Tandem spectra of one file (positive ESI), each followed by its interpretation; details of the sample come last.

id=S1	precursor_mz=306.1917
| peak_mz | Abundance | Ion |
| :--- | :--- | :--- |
| 292.1245 | 6 |  |
| 287.2375 | 3 |  |
| 269.2262 | 3 |  |
| 254.9637 | 2 |  |
| 213.2410 | 3 |  |
| 206.1038 | 15 | C8H16NO5+ |
| 174.0916 | 6 |  |
| 172.1163 | 13 |  |
| 172.0759 | 14 |  |
| 171.1044 | 3 |  |
| 157.0888 | 9 |  |
| 151.0967 | 14 | C6H15O4+ |
| 149.0237 | 7 | C8H5O3+ |
| 133.0864 | 9 | C6H13O3+ |
| 116.0534 | 8 |  |
| 107.0861 | 2 |  |
| 107.0709 | 2 |  |
| 91.0549 | 4 |  |
| 90.0637 | 7 |  |
| 89.0604 | 100 | C4H9O2+ |
| 86.1052 | 2 |  |
| 85.1019 | 23 | C6H13+ |
| 84.0812 | 3 |  |
| 83.0862 | 4 |  |
| 71.0863 | 27 | C5H11+ |
| 57.0708 | 32 | C4H9+ |
ID: Tentative composition C14H28NO6+. Observed at 34.0 min.

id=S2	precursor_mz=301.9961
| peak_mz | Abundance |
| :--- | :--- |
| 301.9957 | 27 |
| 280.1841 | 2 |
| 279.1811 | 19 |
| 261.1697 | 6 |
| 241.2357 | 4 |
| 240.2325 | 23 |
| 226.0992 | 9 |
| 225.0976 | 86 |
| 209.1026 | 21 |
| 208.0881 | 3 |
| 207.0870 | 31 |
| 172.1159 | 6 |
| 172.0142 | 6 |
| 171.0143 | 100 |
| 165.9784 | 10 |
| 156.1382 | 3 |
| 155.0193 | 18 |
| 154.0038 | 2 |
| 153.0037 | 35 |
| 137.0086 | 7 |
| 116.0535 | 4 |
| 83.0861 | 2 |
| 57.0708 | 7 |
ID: Tentative composition C14H9N2S3+. The selected precursor is its M+1 isotope peak. Observed at 34.0 min.

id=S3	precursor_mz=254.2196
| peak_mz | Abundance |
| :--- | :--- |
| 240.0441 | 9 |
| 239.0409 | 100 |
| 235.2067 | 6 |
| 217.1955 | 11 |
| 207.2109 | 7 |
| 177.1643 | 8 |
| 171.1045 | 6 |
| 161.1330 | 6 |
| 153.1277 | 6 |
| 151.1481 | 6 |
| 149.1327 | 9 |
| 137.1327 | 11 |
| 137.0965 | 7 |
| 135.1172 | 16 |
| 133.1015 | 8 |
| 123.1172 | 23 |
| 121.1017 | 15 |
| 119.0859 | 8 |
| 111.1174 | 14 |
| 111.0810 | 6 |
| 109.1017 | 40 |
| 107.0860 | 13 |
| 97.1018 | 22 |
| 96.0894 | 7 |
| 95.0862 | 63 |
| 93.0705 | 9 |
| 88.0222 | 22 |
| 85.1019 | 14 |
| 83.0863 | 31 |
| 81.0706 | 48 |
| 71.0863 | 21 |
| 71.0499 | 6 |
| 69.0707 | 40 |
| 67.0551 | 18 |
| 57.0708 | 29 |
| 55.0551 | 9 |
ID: Small ions: 85.1019 C6H13+, 71.0863 C5H11+, 57.0708 C4H9+. Observed at 34.0 min.

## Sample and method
Source given for the study: environmental samples
Material: fracking fluid
Method: amino acid targeted analysis
Title: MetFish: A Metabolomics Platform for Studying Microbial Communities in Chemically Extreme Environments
